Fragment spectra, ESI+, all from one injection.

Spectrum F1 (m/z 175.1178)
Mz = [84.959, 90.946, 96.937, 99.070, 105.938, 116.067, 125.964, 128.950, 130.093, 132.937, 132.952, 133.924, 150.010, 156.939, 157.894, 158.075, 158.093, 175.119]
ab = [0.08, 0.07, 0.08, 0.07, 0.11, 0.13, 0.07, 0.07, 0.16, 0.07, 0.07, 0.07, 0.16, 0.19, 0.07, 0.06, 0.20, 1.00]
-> [M+H]+ of C6H14N4O2; best candidate, uncertain: Arginine, NC(N)=NCCCC(N)C(=O)O. Retention time: 15.0 min.

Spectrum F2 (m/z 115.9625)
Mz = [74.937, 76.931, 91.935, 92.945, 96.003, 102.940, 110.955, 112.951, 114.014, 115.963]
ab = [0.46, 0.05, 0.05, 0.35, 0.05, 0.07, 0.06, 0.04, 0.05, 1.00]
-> Reads as inorganic or metal-containing ion. A better scan would help confirm this. Retention time: 14.7 min.

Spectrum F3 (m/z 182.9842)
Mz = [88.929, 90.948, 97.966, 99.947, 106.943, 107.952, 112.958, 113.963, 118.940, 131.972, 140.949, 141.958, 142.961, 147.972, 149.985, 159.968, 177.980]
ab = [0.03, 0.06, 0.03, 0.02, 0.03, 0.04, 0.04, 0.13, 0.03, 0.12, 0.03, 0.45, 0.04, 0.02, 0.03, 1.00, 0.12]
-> Reads as inorganic or metal-containing ion. Retention time: 14.9 min.

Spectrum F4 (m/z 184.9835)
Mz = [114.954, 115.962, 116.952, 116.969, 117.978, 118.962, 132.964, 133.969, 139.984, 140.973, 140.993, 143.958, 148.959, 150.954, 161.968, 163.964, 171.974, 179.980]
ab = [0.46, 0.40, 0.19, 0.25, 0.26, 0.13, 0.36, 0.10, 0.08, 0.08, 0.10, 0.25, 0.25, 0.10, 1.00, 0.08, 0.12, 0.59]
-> Reads as inorganic or metal-containing ion. Retention time: 14.7 min.

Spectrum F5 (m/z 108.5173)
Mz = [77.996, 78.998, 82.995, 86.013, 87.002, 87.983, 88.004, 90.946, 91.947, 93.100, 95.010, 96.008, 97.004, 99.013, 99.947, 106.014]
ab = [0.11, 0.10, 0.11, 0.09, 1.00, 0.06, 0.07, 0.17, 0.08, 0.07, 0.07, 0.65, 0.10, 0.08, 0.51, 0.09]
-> Reads as inorganic or metal-containing ion. A better scan would help confirm this. Retention time: 15.0 min.

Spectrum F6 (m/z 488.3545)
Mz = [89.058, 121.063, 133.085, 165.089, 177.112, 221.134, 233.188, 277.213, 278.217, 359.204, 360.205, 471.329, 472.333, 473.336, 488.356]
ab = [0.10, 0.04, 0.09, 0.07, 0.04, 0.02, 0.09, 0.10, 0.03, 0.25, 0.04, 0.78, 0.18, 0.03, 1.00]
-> [M+NH4]+ of C26H46O7, probably CC(C)(C)CC(C)(C)c1ccc(OCCOCCOCCOCCOCCOCCO)cc1. Likely class: Benzene and substituted derivatives. Retention time: 14.4 min.
Chance of each structure for C26H46O7 [M+NH4]+: CC(C)(C)CC(C)(C)c1ccc(OCCOCCOCCOCCOCCOCCO)cc1 0.77 | not listed 0.23
Peaks: 233.188 = C16H25O+ (*CCOc1ccc(C(C)(C)CC(C)(C)C)cc1) | 359.204 = C18H31O7+ (*c1ccc(OCCOCCOCCOCCOCCOCCO)cc1) | 471.329 = C26H47O7+ (loss of NH3) | 488.356 = C26H50NO7+ precursor

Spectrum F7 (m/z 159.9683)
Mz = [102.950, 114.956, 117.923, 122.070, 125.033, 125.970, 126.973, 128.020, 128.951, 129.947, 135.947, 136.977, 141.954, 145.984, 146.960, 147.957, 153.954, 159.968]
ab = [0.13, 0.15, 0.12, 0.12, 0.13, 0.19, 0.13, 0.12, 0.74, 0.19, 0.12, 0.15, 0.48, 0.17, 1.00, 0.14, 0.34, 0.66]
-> Reads as inorganic or metal-containing ion. A better scan would help confirm this. Retention time: 14.8 min.

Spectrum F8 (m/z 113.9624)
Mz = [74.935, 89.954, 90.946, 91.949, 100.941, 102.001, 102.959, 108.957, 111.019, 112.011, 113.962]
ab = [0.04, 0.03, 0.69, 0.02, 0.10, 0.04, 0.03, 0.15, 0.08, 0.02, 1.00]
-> Reads as inorganic or metal-containing ion. Retention time: 14.9 min.

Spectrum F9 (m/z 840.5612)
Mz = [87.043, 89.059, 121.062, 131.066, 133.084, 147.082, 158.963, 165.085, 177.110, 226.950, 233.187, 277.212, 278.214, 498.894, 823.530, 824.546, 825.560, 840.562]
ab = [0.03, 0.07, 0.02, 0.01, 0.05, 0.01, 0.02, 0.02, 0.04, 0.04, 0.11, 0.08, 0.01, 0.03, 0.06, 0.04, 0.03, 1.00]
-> Ion formula probably C42H82NO15+. Retention time: 14.5 min.

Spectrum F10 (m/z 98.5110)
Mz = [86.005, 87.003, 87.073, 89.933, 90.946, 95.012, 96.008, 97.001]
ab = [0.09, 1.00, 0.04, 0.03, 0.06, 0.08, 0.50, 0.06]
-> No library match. No confident formula. Retention time: 14.9 min.

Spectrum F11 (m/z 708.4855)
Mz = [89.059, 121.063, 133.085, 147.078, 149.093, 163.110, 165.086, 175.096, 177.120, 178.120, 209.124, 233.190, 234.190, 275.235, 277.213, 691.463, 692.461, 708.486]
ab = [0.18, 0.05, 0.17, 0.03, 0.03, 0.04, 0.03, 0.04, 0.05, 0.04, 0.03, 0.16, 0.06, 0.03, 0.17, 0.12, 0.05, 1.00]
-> Ion formula probably C36H70NO12+. Retention time: 14.6 min.
Chance of each structure for C36H66O12 [M+NH4]+: Octoxynol-11, CC(C)(C)CC(C)(C)c1ccc(OCCOCCOCCOCCOCCOCCOCCOCCOCCOCCOCCO)cc1 0.14 | CCCCCCCCc1ccc(OCCOCCOCCOCCOCCOCCOCCOCCOCCOCCOCCO)cc1 0.06 | not listed 0.80
Peaks: 89.059 = C4H9O2+ | 133.085 = C6H13O3+ | 163.110 = C11H15O+ | 175.096 = C8H15O4+ | 233.190 = C16H25O+ | 275.235 = C19H31O+ | 277.213 = C18H29O2+ | 691.463 = C36H67O12+ (loss of NH3) | 708.486 = C36H70NO12+ precursor

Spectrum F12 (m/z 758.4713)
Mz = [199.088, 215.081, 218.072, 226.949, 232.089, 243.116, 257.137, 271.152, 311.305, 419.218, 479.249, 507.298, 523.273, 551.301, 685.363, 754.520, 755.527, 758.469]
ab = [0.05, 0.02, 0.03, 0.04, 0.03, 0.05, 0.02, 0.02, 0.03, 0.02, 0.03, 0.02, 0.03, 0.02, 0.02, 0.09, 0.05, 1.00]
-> Ion formula probably C32H72NO18+. This ion alone may not settle the call. Retention time: 14.6 min.

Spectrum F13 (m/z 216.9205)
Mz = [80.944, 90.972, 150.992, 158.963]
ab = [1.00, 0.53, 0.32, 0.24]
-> Reads as inorganic or metal-containing ion. Retention time: 14.5 min.

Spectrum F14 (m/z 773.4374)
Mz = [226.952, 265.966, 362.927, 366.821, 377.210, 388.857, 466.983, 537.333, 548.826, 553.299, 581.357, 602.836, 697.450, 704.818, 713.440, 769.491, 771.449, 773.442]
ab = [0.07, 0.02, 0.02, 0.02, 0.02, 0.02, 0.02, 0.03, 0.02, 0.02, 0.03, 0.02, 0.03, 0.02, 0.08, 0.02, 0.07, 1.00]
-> Ion formula probably C41H66NaO12+. A better scan would help confirm this. Retention time: 14.5 min.

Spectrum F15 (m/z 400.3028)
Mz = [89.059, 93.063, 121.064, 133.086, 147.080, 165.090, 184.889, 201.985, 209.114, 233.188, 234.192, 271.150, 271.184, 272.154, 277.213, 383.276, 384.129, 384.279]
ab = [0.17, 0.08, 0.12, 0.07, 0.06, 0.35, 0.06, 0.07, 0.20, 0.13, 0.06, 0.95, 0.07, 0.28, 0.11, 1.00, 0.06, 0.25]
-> Composition C22H42NO5+; not identified further. Much of the strong signal is not assigned to this ion. Retention time: 14.4 min.

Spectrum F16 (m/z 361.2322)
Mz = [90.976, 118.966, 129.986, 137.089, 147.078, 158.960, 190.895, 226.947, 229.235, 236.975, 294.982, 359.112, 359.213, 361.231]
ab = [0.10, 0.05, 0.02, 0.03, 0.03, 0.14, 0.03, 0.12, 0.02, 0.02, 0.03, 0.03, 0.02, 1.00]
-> Ion formula probably C20H34NaO4+. A better scan would help confirm this. Retention time: 14.4 min.

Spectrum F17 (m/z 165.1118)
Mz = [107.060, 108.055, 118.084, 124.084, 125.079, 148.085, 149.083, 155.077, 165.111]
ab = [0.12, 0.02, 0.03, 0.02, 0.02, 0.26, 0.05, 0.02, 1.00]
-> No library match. Candidate ion formulas, none certain: C8H13N4+ (score 0.93, explains 55%). If C8H13N4+: main product ions: 148.085 C8H10N3+, 108.055 C5H6N3+, 107.060 C6H7N2+. Precursor loses NH3 to 148.085. Retention time: 14.6 min.

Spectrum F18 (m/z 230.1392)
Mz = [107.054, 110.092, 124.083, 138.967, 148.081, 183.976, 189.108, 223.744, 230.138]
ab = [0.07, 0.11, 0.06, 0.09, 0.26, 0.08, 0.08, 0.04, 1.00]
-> Composition C12H16N5+; not identified further. A better scan would help confirm this. Retention time: 14.7 min.

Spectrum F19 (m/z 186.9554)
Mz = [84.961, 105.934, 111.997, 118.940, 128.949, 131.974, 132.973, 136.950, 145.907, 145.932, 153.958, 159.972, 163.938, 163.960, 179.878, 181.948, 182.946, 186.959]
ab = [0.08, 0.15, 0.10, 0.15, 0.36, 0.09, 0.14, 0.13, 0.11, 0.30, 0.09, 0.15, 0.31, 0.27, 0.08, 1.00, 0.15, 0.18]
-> Reads as inorganic or metal-containing ion. Retention time: 14.8 min.

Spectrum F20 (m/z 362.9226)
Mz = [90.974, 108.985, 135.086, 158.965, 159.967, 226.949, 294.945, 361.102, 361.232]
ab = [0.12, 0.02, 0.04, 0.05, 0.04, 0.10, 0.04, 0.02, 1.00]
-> Reads as inorganic or metal-containing ion. Retention time: 14.6 min.

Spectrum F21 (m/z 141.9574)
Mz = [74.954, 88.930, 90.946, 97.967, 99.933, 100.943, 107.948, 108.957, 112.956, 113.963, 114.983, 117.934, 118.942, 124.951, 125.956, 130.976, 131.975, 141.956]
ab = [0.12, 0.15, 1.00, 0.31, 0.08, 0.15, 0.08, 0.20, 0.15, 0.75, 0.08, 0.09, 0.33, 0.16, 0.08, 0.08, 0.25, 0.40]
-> Reads as inorganic or metal-containing ion. Retention time: 14.9 min.

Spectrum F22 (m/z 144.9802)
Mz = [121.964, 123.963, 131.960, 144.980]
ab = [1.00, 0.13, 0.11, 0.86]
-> Reads as inorganic or metal-containing ion. Retention time: 14.6 min.

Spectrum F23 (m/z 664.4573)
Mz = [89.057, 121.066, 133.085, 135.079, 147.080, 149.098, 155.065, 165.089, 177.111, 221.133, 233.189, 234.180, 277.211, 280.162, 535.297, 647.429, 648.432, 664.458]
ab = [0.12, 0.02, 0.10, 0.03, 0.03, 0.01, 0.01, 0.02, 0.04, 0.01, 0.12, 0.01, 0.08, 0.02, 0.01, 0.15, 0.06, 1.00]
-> Composition C34H66NO11+; not identified further. A better scan would help confirm this. Retention time: 14.6 min.

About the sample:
Organism: Citrus sinensis
Acquired on: maXis 4G
Study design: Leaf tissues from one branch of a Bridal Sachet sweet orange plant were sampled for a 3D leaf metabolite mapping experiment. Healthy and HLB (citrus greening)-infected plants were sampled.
Extract: ethanol (100%)
Material: leaf
Data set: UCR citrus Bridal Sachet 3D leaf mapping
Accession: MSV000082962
